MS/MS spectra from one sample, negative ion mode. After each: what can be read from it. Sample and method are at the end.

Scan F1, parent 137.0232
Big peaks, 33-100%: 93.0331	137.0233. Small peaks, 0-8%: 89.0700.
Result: Likely inorganic or metal-containing ion. This scan alone may not settle the call. Eluted at 4.2 min. Collision energy 21.5.

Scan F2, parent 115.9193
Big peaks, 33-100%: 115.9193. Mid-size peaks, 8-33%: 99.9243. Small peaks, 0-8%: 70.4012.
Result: Likely inorganic or metal-containing ion. This scan alone may not settle the call. Eluted at 4.2 min. Collision energy 21.5.

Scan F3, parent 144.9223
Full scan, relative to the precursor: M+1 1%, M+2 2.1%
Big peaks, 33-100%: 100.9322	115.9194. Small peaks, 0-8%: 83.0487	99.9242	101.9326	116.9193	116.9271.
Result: Likely inorganic or metal-containing ion. Eluted at 4.2 min. Collision energy 21.5.

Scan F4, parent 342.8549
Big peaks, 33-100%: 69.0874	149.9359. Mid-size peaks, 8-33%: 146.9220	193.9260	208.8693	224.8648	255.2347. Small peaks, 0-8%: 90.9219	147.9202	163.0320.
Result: Likely inorganic or metal-containing ion. Eluted at 4.3 min. Collision energy 21.5.

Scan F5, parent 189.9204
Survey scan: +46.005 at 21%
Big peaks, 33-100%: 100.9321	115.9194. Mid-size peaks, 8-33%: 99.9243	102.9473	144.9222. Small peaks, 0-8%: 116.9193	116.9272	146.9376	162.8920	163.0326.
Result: Likely inorganic or metal-containing ion. Eluted at 4.3 min. Collision energy 21.5.

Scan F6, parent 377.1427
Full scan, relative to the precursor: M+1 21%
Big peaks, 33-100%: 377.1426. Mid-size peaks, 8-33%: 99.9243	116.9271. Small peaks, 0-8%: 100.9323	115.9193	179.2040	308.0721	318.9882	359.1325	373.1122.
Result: Probably not a sample metabolite as such: iron adduct ion, FeC16H32NO3Cl-. Eluted at 4.3 min. Collision energy 21.5.

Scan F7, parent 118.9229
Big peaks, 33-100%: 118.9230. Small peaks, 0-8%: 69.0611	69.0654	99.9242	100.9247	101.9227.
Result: Likely inorganic or metal-containing ion. This scan alone may not settle the call. Eluted at 4.3 min. Collision energy 21.5.

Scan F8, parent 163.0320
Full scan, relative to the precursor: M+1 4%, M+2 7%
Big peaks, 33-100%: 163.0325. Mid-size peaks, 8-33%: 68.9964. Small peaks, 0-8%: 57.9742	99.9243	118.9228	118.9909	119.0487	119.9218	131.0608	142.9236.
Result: Likely inorganic or metal-containing ion. This scan alone may not settle the call. Eluted at 4.3 min. Collision energy 21.5.

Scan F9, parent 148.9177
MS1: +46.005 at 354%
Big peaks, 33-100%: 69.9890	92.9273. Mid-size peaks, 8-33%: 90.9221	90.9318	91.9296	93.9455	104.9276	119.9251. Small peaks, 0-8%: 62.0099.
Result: Likely inorganic or metal-containing ion. Eluted at 4.3 min. Collision energy 21.5.

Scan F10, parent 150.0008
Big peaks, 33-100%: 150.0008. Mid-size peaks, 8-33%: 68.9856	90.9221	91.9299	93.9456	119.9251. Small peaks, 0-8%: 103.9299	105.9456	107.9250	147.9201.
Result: Likely inorganic or metal-containing ion. The spectrum may be mixed. Eluted at 4.4 min. Collision energy 21.5.

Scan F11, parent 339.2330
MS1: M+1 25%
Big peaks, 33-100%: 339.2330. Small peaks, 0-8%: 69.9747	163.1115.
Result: Ion formula C23H31O2-; adduct and structure open. This scan alone may not settle the call. Eluted at 4.4 min. Collision energy 21.5.

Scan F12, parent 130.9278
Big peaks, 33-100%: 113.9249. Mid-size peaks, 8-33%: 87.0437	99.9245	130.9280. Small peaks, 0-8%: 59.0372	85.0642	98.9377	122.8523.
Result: Likely inorganic or metal-containing ion. The spectrum may be mixed. Eluted at 4.4 min. Collision energy 21.5.

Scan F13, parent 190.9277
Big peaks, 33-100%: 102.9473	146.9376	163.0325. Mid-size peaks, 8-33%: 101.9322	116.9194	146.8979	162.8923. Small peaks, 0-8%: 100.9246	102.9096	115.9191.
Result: Likely inorganic or metal-containing ion. The spectrum may be mixed. Eluted at 4.4 min. Collision energy 21.5.

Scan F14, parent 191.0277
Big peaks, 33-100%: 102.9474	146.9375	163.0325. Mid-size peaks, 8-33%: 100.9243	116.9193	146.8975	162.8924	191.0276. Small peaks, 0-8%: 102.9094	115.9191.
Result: Likely inorganic or metal-containing ion. The spectrum may be mixed. Eluted at 4.4 min. Collision energy 21.5.

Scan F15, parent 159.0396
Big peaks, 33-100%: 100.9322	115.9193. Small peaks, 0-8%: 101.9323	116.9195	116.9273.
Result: Likely inorganic or metal-containing ion. The spectrum may be mixed. Eluted at 4.4 min. Collision energy 21.5.

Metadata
Species: Solanum lycopersicum
MS platform: Thermo Q Exactive Plus Orbitrap
Sample metadata: extract: isopropanol/chloroform/methanol lipid extraction; material: roots; strain: Moneymaker; method: C30 reversed phase, negative mode; treatment: control (no waterlogging); chromatography: Reversed phase; Thermo Accucore C30 (150 x 2.1mm,2.6um)
Project: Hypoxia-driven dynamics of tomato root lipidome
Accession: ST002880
